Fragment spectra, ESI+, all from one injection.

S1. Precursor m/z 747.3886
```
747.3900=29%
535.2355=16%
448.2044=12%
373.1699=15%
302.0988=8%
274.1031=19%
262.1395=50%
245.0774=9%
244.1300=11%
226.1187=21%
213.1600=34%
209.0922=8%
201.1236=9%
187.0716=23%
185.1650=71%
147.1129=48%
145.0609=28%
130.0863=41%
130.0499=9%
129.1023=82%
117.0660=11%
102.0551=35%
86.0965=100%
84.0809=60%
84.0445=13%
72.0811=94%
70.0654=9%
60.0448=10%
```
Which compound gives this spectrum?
[M+H]+ of C31H54N8O13; a weak lead is CC(C)CC(NC(=O)C(N)C(C)C)C(=O)NC(CO)C(=O)NCC(=O)NC(CCC(=O)O)C(=O)NC(CC(=O)O)C(=O)NC(CCCCN)C(=O)O or something close to it. Elutes at 0.4 min.
Chance of each structure for C31H54N8O13 [M+H]+: CC(C)CC(NC(=O)C(N)C(C)C)C(=O)NC(CO)C(=O)NCC(=O)NC(CCC(=O)O)C(=O)NC(CC(=O)O)C(=O)NC(CCCCN)C(=O)O, p=0.33; something else, p=0.67
Fragment ions: 60.0448 C2H6NO+; 70.0654 C4H8N+; 72.0811 C4H10N+; 84.0445 C4H6NO+; 84.0809 C5H10N+; 86.0965 C5H12N+; 102.0551 C4H8NO2+; 117.0660 C4H9N2O2+; 130.0499 C5H8NO3+; 130.0863 C6H12NO2+; 145.0609 C5H9N2O3+; 147.1129 C6H15N2O2+; 185.1650 C10H21N2O+; 187.0716 C7H11N2O4+; 201.1236 C9H17N2O3+; 209.0922 C10H13N2O3+; 213.1600 C11H21N2O2+; 226.1187 C10H16N3O3+; 262.1395 C10H20N3O5+; 274.1031 C10H16N3O6+; 535.2355 C20H35N6O11+; 747.3900 precursor

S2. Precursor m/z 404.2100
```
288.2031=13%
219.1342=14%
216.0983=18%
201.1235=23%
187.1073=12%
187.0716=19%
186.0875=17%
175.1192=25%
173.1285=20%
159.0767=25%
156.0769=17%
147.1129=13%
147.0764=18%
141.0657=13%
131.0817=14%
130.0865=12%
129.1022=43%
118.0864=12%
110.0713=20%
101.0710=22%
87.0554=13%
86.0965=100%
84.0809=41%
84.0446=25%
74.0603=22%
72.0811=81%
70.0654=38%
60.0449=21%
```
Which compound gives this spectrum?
Small ions: 173.1285 C8H17N2O2+, 159.0767 C6H11N2O3+, 156.0769 C6H10N3O2+, 147.1129 C6H15N2O2+, 147.0764 C5H11N2O3+, 141.0657 C6H9N2O2+, 131.0817 C5H11N2O2+, 130.0865 C6H12NO2+, 118.0864 C5H12NO2+, 110.0713 C5H8N3+, 101.0710 C4H9N2O+, 87.0554 C3H7N2O+, 86.0965 C5H12N+, 84.0809 C5H10N+, 84.0446 C4H6NO+, 74.0603 C3H8NO+, 72.0811 C4H10N+, 70.0654 C4H8N+, 60.0449 C2H6NO+. No formula scored well. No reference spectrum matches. Elutes at 0.4 min.

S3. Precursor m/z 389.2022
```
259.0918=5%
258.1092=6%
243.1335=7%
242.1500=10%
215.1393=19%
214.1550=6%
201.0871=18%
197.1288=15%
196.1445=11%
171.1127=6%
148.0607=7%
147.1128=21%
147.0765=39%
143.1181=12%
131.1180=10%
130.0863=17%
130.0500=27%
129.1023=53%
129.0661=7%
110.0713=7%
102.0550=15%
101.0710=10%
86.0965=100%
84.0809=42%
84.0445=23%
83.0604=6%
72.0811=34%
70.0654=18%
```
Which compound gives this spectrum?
C16H29N4O7+; most likely C16H28N4O7 as [M+H]+. No structure assigned. A better scan would help confirm this. Elutes at 0.4 min.
Chance of each structure for C16H28N4O7 [M+H]+: Ile-Gln-Glu, CCC(C)C(N)C(=O)NC(CCC(N)=O)C(=O)NC(CCC(=O)O)C(=O)O, p=0.05; Leu-Gln-Glu, CC(C)CC(N)C(=O)NC(CCC(N)=O)C(=O)NC(CCC(=O)O)C(=O)O, p=0.03; Ile-Glu-Gln, CCC(C)C(N)C(=O)NC(CCC(=O)O)C(=O)NC(CCC(N)=O)C(=O)O, p=0.03; something else, p=0.89
Fragment ions: 70.0654 C4H8N+; 72.0811 C4H10N+; 83.0604 C4H7N2+; 84.0445 C4H6NO+; 84.0809 C5H10N+; 86.0965 C5H12N+; 101.0710 C4H9N2O+; 102.0550 C4H8NO2+; 110.0713 C5H8N3+; 129.0661 C5H9N2O2+; 130.0500 C5H8NO3+; 130.0863 C6H12NO2+; 131.1180 C6H15N2O+; 143.1181 C7H15N2O+; 147.0765 C5H11N2O3+; 147.1128 C6H15N2O2+; 148.0607 C5H10NO4+; 171.1127 C8H15N2O2+; 196.1445 C10H18N3O+ (C6H11NO6 lost); 197.1288 C10H17N2O2+ (C6H12N2O5 lost); 201.0871 C8H13N2O4+ (C8H16N2O3 lost); 214.1550 C10H20N3O2+ (C6H9NO5 lost); 215.1393 C10H19N2O3+ (C6H10N2O4 lost); 242.1500 C11H20N3O3+ (C5H9NO4 lost); 243.1335 C11H19N2O4+ (C5H10N2O3 lost); 258.1092 C10H16N3O5+ (C6H13NO2 lost); 259.0918 C10H15N2O6+ (C6H14N2O lost)

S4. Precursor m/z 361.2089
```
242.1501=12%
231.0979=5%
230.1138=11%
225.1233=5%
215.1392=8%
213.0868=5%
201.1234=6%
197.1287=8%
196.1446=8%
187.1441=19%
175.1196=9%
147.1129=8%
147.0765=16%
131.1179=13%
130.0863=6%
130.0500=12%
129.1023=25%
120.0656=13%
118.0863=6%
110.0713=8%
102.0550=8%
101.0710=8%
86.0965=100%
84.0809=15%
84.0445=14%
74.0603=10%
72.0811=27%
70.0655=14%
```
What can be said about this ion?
[M+H]+ of C15H28N4O6; a weak lead is Leu-Gln-Thr, CC(C)CC(N)C(=O)NC(CCC(N)=O)C(=O)NC(C(=O)O)C(C)O or something close to it. Elutes at 0.4 min.
Chance of each structure for C15H28N4O6 [M+H]+: Leu-Gln-Thr, CC(C)CC(N)C(=O)NC(CCC(N)=O)C(=O)NC(C(=O)O)C(C)O, p=0.33; Leu-Thr-Gln, CC(C)CC(N)C(=O)NC(C(=O)NC(CCC(N)=O)C(=O)O)C(C)O, p=0.05; Ile-Gln-Thr, CCC(C)C(N)C(=O)NC(CCC(N)=O)C(=O)NC(C(=O)O)C(C)O, p=0.05; something else, p=0.57
Fragment ions: 70.0655 C4H8N+; 72.0811 C4H10N+; 74.0603 C3H8NO+; 84.0445 C4H6NO+; 84.0809 C5H10N+; 86.0965 C5H12N+; 101.0710 C4H9N2O+; 102.0550 C4H8NO2+; 110.0713 C5H8N3+; 118.0863 C5H12NO2+; 120.0656 C4H10NO3+; 130.0500 C5H8NO3+; 130.0863 C6H12NO2+; 131.1179 C6H15N2O+; 147.0765 C5H11N2O3+; 147.1129 C6H15N2O2+; 175.1196 C6H15N4O2+ (C9H14O4 lost); 187.1441 C9H19N2O2+ (C6H10N2O4 lost); 196.1446 C10H18N3O+ (C5H11NO5 lost); 197.1287 C10H17N2O2+ (C5H12N2O4 lost); 201.1234 C9H17N2O3+ (C6H12N2O3 lost); 213.0868 C9H13N2O4+ (C6H16N2O2 lost); 215.1392 C10H19N2O3+ (C5H10N2O3 lost); 225.1233 C11H17N2O3+ (C4H12N2O3 lost); 230.1138 C9H16N3O4+ (C6H13NO2 lost); 231.0979 C9H15N2O5+ (C6H14N2O lost); 242.1501 C11H20N3O3+ (C4H9NO3 lost)

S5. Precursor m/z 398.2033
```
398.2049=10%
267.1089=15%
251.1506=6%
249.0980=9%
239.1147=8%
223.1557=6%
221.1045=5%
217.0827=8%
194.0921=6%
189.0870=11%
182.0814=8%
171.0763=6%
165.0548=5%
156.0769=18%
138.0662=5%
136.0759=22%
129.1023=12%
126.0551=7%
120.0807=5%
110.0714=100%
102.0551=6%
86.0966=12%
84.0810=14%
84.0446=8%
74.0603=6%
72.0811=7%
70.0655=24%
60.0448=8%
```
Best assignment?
[M+H]+ of C17H27N5O6; a weak lead is CC(C)CC(NC(=O)C(N)Cc1cnc[nH]1)C(=O)NC(CCC(=O)O)C(=O)O or something close to it. Elutes at 0.4 min.
Fragment ions: 60.0448 C2H6NO+; 70.0655 C4H8N+; 72.0811 C4H10N+; 74.0603 C3H8NO+; 84.0446 C4H6NO+; 84.0810 C5H10N+; 86.0966 C5H12N+; 102.0551 C4H8NO2+; 110.0714 C5H8N3+; 120.0807 C8H10N+; 126.0551 C6H8NO2+; 136.0759 C8H10NO+; 138.0662 C6H8N3O+; 156.0769 C6H10N3O2+; 165.0548 C9H9O3+; 171.0763 C7H11N2O3+; 182.0814 C9H12NO3+; 189.0870 C7H13N2O4+; 194.0921 C9H12N3O2+; 217.0827 C8H13N2O5+ (C9H15N3O lost); 223.1557 C11H19N4O+ (C6H9NO5 lost); 239.1147 C10H15N4O3+ (C7H13NO3 lost); 249.0980 C11H13N4O3+ (C6H15NO3 lost); 251.1506 C12H19N4O2+ (C5H9NO4 lost); 267.1089 C11H15N4O4+ (C6H13NO2 lost); 398.2049 precursor

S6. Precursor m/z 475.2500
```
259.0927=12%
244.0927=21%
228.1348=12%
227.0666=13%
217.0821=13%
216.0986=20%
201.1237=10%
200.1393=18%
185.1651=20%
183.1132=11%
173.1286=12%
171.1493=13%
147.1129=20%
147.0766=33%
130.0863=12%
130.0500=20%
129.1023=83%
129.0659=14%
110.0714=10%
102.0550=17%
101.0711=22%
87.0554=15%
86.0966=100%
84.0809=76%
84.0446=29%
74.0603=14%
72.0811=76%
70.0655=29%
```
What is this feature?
C19H35N6O8+; most likely C19H34N6O8 as [M+H]+. No structure assigned. A better scan would help confirm this. Elutes at 0.4 min.
Fragment ions: 70.0655 C4H8N+; 72.0811 C4H10N+; 74.0603 C3H8NO+; 84.0446 C4H6NO+; 84.0809 C5H10N+; 86.0966 C5H12N+; 87.0554 C3H7N2O+; 101.0711 C4H9N2O+; 102.0550 C4H8NO2+; 110.0714 C5H8N3+; 129.0659 C5H9N2O2+; 130.0500 C5H8NO3+; 130.0863 C6H12NO2+; 147.0766 C5H11N2O3+; 147.1129 C6H15N2O2+; 171.1493 C9H19N2O+; 173.1286 C8H17N2O2+; 183.1132 C9H15N2O2+; 185.1651 C10H21N2O+; 200.1393 C9H18N3O2+; 201.1237 C9H17N2O3+; 216.0986 C8H14N3O4+; 217.0821 C8H13N2O5+; 227.0666 C9H11N2O5+; 228.1348 C10H18N3O3+; 244.0927 C9H14N3O5+; 259.0927 C10H15N2O6+

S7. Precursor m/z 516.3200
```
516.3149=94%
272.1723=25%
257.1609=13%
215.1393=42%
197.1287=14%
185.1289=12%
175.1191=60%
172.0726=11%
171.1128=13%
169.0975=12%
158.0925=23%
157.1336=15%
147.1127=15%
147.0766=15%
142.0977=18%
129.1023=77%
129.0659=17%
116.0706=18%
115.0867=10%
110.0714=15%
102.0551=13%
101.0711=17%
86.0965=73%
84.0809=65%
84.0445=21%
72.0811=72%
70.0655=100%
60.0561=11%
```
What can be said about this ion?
Small ions: 171.1128 C8H15N2O2+, 169.0975 C8H13N2O2+, 158.0925 C6H12N3O2+, 157.1336 C8H17N2O+, 147.1127 C6H15N2O2+, 147.0766 C5H11N2O3+, 142.0977 C6H12N3O+, 129.0659 C5H9N2O2+, 116.0706 C5H10NO2+, 115.0867 C5H11N2O+, 110.0714 C5H8N3+, 102.0551 C4H8NO2+, 101.0711 C4H9N2O+, 86.0965 C5H12N+, 84.0809 C5H10N+, 84.0445 C4H6NO+, 72.0811 C4H10N+, 70.0655 C4H8N+. No formula scored well. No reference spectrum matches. Elutes at 0.5 min.

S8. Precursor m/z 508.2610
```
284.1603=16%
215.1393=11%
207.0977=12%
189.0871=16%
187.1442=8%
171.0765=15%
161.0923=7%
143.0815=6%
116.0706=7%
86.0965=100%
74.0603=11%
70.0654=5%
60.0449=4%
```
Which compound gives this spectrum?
C20H38N5O10+; most likely C20H37N5O10 as [M+H]+. No structure assigned. Elutes at 0.5 min.
Fragment ions: 60.0449 C2H6NO+; 70.0654 C4H8N+; 74.0603 C3H8NO+; 86.0965 C5H12N+; 116.0706 C5H10NO2+; 143.0815 C6H11N2O2+; 161.0923 C6H13N2O3+; 171.0765 C7H11N2O3+; 187.1442 C9H19N2O2+; 189.0871 C7H13N2O4+; 207.0977 C7H15N2O5+; 215.1393 C10H19N2O3+; 284.1603 C13H22N3O4+

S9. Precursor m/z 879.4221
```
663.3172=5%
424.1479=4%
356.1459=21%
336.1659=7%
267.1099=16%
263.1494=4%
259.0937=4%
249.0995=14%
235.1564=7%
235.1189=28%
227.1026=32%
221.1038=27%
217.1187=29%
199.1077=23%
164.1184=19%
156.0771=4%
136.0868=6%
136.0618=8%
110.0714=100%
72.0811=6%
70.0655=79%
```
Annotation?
C38H59N10O14+; most likely C38H58N10O14 as [M+H]+. No structure assigned. Likely class: Polypeptides. Elutes at 0.5 min.
Chance of each structure for C38H58N10O14 [M+H]+: CC(NC(=O)C(N)C(C)C)C(=O)N1CCCC1C(=O)NC(CCC(=O)O)C(=O)NC(CCC(=O)O)C(=O)NC(Cc1cnc[nH]1)C(=O)N1CCCC1C(=O)NC(C(=O)O)C(C)O, p=0.22; something else, p=0.78
Fragment ions: 70.0655 C4H8N+; 72.0811 C4H10N+; 110.0714 C5H8N3+; 136.0618 C5H6N5+; 136.0868 C7H10N3+; 156.0771 C6H10N3O2+; 164.1184 C9H14N3+; 199.1077 C9H15N2O3+; 217.1187 C9H17N2O4+; 221.1038 C10H13N4O2+; 227.1026 C10H15N2O4+; 235.1564 C12H19N4O+; 663.3172 C27H47N6O13+

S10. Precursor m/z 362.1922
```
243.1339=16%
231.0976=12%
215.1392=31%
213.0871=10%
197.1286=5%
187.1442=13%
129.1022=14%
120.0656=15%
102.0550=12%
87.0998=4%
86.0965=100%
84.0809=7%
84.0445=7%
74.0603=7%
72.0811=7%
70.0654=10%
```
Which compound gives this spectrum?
[M+H]+ of C15H27N3O7; a weak lead is Leu-Thr-Glu, CC(C)CC(N)C(=O)NC(C(=O)NC(CCC(=O)O)C(=O)O)C(C)O or something close to it. Likely class: Polypeptides. Elutes at 0.5 min.
Chance of each structure for C15H27N3O7 [M+H]+: Leu-Glu-Thr, CC(C)CC(N)C(=O)NC(CCC(=O)O)C(=O)NC(C(=O)O)C(C)O, p=0.09; Ile-Glu-Thr, CCC(C)C(N)C(=O)NC(CCC(=O)O)C(=O)NC(C(=O)O)C(C)O, p=0.05; Leu-Thr-Glu, CC(C)CC(N)C(=O)NC(C(=O)NC(CCC(=O)O)C(=O)O)C(C)O, p=0.04; something else, p=0.82
Fragment ions: 70.0654 C4H8N+; 72.0811 C4H10N+; 74.0603 C3H8NO+; 84.0445 C4H6NO+; 84.0809 C5H10N+; 86.0965 C5H12N+; 102.0550 C4H8NO2+; 120.0656 C4H10NO3+; 187.1442 C9H19N2O2+ (C6H9NO5 lost); 197.1286 C10H17N2O2+ (C5H11NO5 lost); 213.0871 C9H13N2O4+ (C6H15NO3 lost); 215.1392 C10H19N2O3+ (C5H9NO4 lost); 231.0976 C9H15N2O5+ (C6H13NO2 lost); 243.1339 C11H19N2O4+ (C4H9NO3 lost)

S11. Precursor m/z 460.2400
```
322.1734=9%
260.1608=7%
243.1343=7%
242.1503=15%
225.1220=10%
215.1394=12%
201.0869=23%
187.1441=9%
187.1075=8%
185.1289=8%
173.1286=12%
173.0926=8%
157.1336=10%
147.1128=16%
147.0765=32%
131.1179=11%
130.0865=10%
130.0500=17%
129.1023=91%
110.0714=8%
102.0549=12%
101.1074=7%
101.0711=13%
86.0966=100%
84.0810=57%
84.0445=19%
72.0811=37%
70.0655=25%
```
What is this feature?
C19H34N5O8+; most likely C19H33N5O8 as [M+H]+. No structure assigned. Elutes at 0.5 min.
Fragment ions: 70.0655 C4H8N+; 72.0811 C4H10N+; 84.0445 C4H6NO+; 84.0810 C5H10N+; 86.0966 C5H12N+; 101.0711 C4H9N2O+; 101.1074 C5H13N2+; 102.0549 C4H8NO2+; 110.0714 C5H8N3+; 130.0500 C5H8NO3+; 130.0865 C6H12NO2+; 131.1179 C6H15N2O+; 147.0765 C5H11N2O3+; 147.1128 C6H15N2O2+; 157.1336 C8H17N2O+; 173.0926 C7H13N2O3+; 173.1286 C8H17N2O2+; 185.1289 C9H17N2O2+; 187.1075 C8H15N2O3+; 187.1441 C9H19N2O2+; 201.0869 C8H13N2O4+; 215.1394 C10H19N2O3+; 225.1220 C9H15N5O2+•; 242.1503 C11H20N3O3+; 243.1343 C11H19N2O4+; 260.1608 C11H22N3O4+

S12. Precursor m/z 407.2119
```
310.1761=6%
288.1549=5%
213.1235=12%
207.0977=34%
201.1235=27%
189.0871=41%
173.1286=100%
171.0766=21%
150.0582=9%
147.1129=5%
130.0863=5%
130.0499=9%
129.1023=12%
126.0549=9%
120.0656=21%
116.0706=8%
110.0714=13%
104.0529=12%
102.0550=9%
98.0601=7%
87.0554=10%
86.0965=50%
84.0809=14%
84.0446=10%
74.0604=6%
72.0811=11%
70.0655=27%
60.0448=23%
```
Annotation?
Ion formula probably C16H31N4O8+. Another ion of the same compound would help confirm this. Elutes at 0.5 min.
Fragment ions: 60.0448 C2H6NO+; 70.0655 C4H8N+; 72.0811 C4H10N+; 74.0604 C3H8NO+; 84.0446 C4H6NO+; 84.0809 C5H10N+; 86.0965 C5H12N+; 87.0554 C3H7N2O+; 98.0601 C5H8NO+; 102.0550 C4H8NO2+; 110.0714 C5H8N3+; 116.0706 C5H10NO2+; 120.0656 C4H10NO3+; 126.0549 C6H8NO2+; 130.0499 C5H8NO3+; 130.0863 C6H12NO2+; 147.1129 C6H15N2O2+; 171.0766 C7H11N2O3+; 173.1286 C8H17N2O2+; 189.0871 C7H13N2O4+; 201.1235 C9H17N2O3+; 207.0977 C7H15N2O5+; 213.1235 C10H17N2O3+ (C6H14N2O5 lost); 288.1549 C12H22N3O5+ (C4H9NO3 lost); 310.1761 C15H24N3O4+ (CH7NO4 lost)

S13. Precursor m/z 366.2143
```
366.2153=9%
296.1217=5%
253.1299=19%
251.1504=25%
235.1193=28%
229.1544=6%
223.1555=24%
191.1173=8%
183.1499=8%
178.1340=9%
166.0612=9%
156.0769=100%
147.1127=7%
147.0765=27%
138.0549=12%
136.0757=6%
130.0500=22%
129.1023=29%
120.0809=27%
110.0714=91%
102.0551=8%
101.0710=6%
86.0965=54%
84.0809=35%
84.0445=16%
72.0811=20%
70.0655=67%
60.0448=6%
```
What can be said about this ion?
[M+H]+ of C17H27N5O4; a weak lead is CCC(C)C(N)C(=O)NC(Cc1cnc[nH]1)C(=O)N1CCCC1C(=O)O or something close to it. Elutes at 0.5 min.
Chance of each structure for C17H27N5O4 [M+H]+: CC(C)CC(N)C(=O)NC(Cc1cnc[nH]1)C(=O)N1CCCC1C(=O)O, p=0.08; CCC(C)C(N)C(=O)NC(Cc1cnc[nH]1)C(=O)N1CCCC1C(=O)O, p=0.06; something else, p=0.86
Fragment ions: 60.0448 C2H6NO+; 70.0655 C4H8N+; 72.0811 C4H10N+; 84.0445 C4H6NO+; 84.0809 C5H10N+; 86.0965 C5H12N+; 101.0710 C4H9N2O+; 102.0551 C4H8NO2+; 110.0714 C5H8N3+; 120.0809 C8H10N+; 130.0500 C5H8NO3+; 136.0757 C8H10NO+; 138.0549 C7H8NO2+; 147.0765 C5H11N2O3+; 147.1127 C6H15N2O2+; 156.0769 C6H10N3O2+; 166.0612 C7H8N3O2+; 178.1340 C10H16N3+ (C7H12N2O4 lost); 183.1499 C10H19N2O+ (C7H9N3O3 lost); 191.1173 C11H15N2O+ (C6H13N3O3 lost); 223.1555 C11H19N4O+ (C6H9NO3 lost); 229.1544 C11H21N2O3+ (C6H7N3O lost); 235.1193 C11H15N4O2+ (C6H13NO2 lost); 251.1504 C12H19N4O2+ (C5H9NO2 lost); 253.1299 C11H17N4O3+ (C6H11NO lost); 366.2153 precursor

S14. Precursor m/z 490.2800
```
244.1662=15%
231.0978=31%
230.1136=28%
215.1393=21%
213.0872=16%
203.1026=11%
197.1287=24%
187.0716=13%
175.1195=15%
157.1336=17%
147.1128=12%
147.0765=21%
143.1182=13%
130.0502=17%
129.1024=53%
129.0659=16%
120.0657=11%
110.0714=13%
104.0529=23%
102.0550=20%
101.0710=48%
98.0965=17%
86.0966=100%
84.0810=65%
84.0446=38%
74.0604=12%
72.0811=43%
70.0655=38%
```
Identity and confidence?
Small ions: 157.1336 C8H17N2O+, 147.1128 C6H15N2O2+, 147.0765 C5H11N2O3+, 143.1182 C7H15N2O+, 130.0502 C5H8NO3+, 129.0659 C5H9N2O2+, 120.0657 C4H10NO3+, 110.0714 C5H8N3+, 102.0550 C4H8NO2+, 101.0710 C4H9N2O+, 98.0965 C6H12N+, 86.0966 C5H12N+, 84.0810 C5H10N+, 84.0446 C4H6NO+, 74.0604 C3H8NO+, 72.0811 C4H10N+, 70.0655 C4H8N+. No formula scored well. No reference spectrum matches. Elutes at 0.5 min.

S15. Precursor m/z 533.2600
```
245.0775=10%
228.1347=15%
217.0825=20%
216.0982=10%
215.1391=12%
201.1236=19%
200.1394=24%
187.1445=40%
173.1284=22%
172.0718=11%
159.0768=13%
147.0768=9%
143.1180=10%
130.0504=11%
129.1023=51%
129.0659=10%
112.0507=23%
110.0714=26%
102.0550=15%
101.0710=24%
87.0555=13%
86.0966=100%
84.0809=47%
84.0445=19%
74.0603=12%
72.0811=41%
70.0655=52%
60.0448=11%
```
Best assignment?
Likely H-Thr-Phe-OH, CC(O)C(N)C(=O)NC(Cc1ccccc1)C(=O)O or a close isomer (C13H18N2O4, [2M+H]+). Another ion of the same compound would help confirm this. Elutes at 0.5 min.
Fragment ions: 60.0448 C2H6NO+; 70.0655 C4H8N+; 72.0811 C4H10N+; 74.0603 C3H8NO+; 84.0445 C4H6NO+; 84.0809 C5H10N+; 86.0966 C5H12N+; 87.0555 C3H7N2O+; 101.0710 C4H9N2O+; 102.0550 C4H8NO2+; 110.0714 C5H8N3+; 112.0507 C4H6N3O+; 129.0659 C5H9N2O2+; 130.0504 C5H8NO3+; 143.1180 C7H15N2O+; 147.0768 C5H11N2O3+; 159.0768 C6H11N2O3+; 172.0718 C6H10N3O3+; 173.1284 C8H17N2O2+; 187.1445 C9H19N2O2+; 200.1394 C9H18N3O2+; 201.1236 C9H17N2O3+; 215.1391 C10H19N2O3+; 216.0982 C8H14N3O4+; 217.0825 C8H13N2O5+; 228.1347 C10H18N3O3+; 245.0775 C9H13N2O6+

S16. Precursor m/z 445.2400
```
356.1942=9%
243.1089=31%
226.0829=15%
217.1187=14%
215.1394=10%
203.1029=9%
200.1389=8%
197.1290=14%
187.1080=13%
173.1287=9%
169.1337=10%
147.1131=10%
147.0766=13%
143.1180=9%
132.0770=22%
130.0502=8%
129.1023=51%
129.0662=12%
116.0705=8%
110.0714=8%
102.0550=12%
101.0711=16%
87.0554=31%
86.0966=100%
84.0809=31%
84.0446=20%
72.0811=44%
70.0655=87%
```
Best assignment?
C18H33N6O7+; most likely C18H32N6O7 as [M+H]+. No structure assigned. A better scan would help confirm this. Elutes at 0.5 min.
Chance of each structure for C18H32N6O7 [M+H]+: CC(N)C(=O)NC(CC(N)=O)C(=O)NC(C(=O)NC(C)C(=O)NC(C)C(=O)O)C(C)C (in silico), p=0.12; something else, p=0.88
Fragment ions: 70.0655 C4H8N+; 72.0811 C4H10N+; 84.0446 C4H6NO+; 84.0809 C5H10N+; 86.0966 C5H12N+; 87.0554 C3H7N2O+; 101.0711 C4H9N2O+; 102.0550 C4H8NO2+; 110.0714 C5H8N3+; 116.0705 C5H10NO2+; 129.0662 C5H9N2O2+; 130.0502 C5H8NO3+; 132.0770 C4H10N3O2+; 143.1180 C7H15N2O+; 147.0766 C5H11N2O3+; 147.1131 C6H15N2O2+; 169.1337 C9H17N2O+; 173.1287 C8H17N2O2+; 187.1080 C8H15N2O3+; 197.1290 C10H17N2O2+; 200.1389 C9H18N3O2+; 203.1029 C8H15N2O4+; 215.1394 C10H19N2O3+; 217.1187 C9H17N2O4+; 226.0829 C9H12N3O4+; 243.1089 C9H15N4O4+; 356.1942 C15H26N5O5+ (C3H7NO2 lost)

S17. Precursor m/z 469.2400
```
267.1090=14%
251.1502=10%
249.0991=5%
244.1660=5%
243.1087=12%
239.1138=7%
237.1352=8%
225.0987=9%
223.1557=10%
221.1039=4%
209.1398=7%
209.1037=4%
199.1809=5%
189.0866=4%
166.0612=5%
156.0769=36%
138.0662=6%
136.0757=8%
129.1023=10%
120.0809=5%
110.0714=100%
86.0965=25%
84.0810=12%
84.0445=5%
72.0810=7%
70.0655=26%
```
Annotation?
C20H33N6O7+; most likely C20H32N6O7 as [M+H]+. No structure assigned. Likely class: Polypeptides. A better scan would help confirm this. Elutes at 0.6 min.
Chance of each structure for C20H32N6O7 [M+H]+: CC(C)CC(NC(=O)C(C)NC(=O)C(CCC(=O)O)NC(=O)C(N)Cc1cnc[nH]1)C(=O)O (in silico), p=0.10; CCC(C)C(NC(=O)C(C)NC(=O)C(CCC(=O)O)NC(=O)C(N)Cc1cnc[nH]1)C(=O)O (in silico), p=0.06; something else, p=0.84
Fragment ions: 70.0655 C4H8N+; 72.0810 C4H10N+; 84.0445 C4H6NO+; 84.0810 C5H10N+; 86.0965 C5H12N+; 110.0714 C5H8N3+; 120.0809 C8H10N+; 136.0757 C8H10NO+; 138.0662 C6H8N3O+; 156.0769 C6H10N3O2+; 166.0612 C7H8N3O2+; 189.0866 C7H13N2O4+; 199.1809 C11H23N2O+; 209.1037 C9H13N4O2+; 209.1398 C10H17N4O+; 221.1039 C10H13N4O2+; 223.1557 C11H19N4O+; 225.0987 C9H13N4O3+; 237.1352 C11H17N4O2+; 243.1087 C9H15N4O4+; 244.1660 C11H22N3O3+; 249.0991 C11H13N4O3+; 267.1090 C11H15N4O4+

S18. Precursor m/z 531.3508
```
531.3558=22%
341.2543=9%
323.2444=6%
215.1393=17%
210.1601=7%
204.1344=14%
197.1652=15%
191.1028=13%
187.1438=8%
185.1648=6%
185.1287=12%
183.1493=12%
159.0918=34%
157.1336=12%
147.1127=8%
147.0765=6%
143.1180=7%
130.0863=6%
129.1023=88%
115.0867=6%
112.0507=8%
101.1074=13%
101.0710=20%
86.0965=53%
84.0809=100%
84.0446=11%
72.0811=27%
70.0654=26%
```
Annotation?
C24H47N6O7+; most likely C24H46N6O7 as [M+H]+. No structure assigned. Likely class: Carboxylic acids and derivatives. Elutes at 0.6 min.
Fragment ions: 70.0654 C4H8N+; 72.0811 C4H10N+; 84.0446 C4H6NO+; 84.0809 C5H10N+; 86.0965 C5H12N+; 101.0710 C4H9N2O+; 101.1074 C5H13N2+; 112.0507 C4H6N3O+; 115.0867 C5H11N2O+; 130.0863 C6H12NO2+; 143.1180 C7H15N2O+; 147.0765 C5H11N2O3+; 147.1127 C6H15N2O2+; 157.1336 C8H17N2O+; 159.0918 C10H11N2+; 183.1493 C10H19N2O+; 185.1287 C9H17N2O2+; 185.1648 C10H21N2O+; 187.1438 C9H19N2O2+; 191.1028 C7H15N2O4+; 197.1652 C11H21N2O+; 204.1344 C8H18N3O3+; 210.1601 C11H20N3O+; 215.1393 C10H19N2O3+; 341.2543 C17H33N4O3+ (C7H14N2O4 lost); 531.3558 precursor

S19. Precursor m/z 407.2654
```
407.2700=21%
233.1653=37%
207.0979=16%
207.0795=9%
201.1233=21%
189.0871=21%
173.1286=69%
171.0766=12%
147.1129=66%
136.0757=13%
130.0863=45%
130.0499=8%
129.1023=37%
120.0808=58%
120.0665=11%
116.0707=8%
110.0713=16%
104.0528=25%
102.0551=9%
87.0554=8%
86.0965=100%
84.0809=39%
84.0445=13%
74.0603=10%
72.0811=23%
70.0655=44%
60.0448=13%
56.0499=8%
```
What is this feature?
[M+H]+ of C21H34N4O4; a weak lead is FIK, CCC(C)C(NC(=O)C(N)Cc1ccccc1)C(=O)NC(CCCCN)C(=O)O or something close to it. Likely class: Polypeptides. Elutes at 0.6 min.
Chance of each structure for C21H34N4O4 [M+H]+: phenylalanylleucyllysine, CC(C)CC(NC(=O)C(N)Cc1ccccc1)C(=O)NC(CCCCN)C(=O)O, p=0.19; FIK, CCC(C)C(NC(=O)C(N)Cc1ccccc1)C(=O)NC(CCCCN)C(=O)O, p=0.13; leucylphenylalanyllysine, CC(C)CC(N)C(=O)NC(Cc1ccccc1)C(=O)NC(CCCCN)C(=O)O, p=0.03; something else, p=0.65
Fragment ions: 56.0499 C3H6N+; 60.0448 C2H6NO+; 70.0655 C4H8N+; 72.0811 C4H10N+; 74.0603 C3H8NO+; 84.0445 C4H6NO+; 84.0809 C5H10N+; 86.0965 C5H12N+; 87.0554 C3H7N2O+; 102.0551 C4H8NO2+; 110.0713 C5H8N3+; 116.0707 C5H10NO2+; 120.0665 C4H10NO3+; 120.0808 C8H10N+; 130.0499 C5H8NO3+; 130.0863 C6H12NO2+; 136.0757 C8H10NO+; 147.1129 C6H15N2O2+; 171.0766 C7H11N2O3+; 173.1286 C8H17N2O2+; 189.0871 C7H13N2O4+; 201.1233 C9H17N2O3+; 233.1653 C14H21N2O+ (C7H14N2O3 lost); 407.2700 precursor

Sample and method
Species: Mus musculus
MS platform: Q Exactive
Study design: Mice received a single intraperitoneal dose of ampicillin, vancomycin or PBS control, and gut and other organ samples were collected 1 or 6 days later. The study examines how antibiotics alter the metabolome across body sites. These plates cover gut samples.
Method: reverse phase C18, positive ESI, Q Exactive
Extract: methanol-water (1:1)
Data set: ABX 3D Mouse Plates 1-16
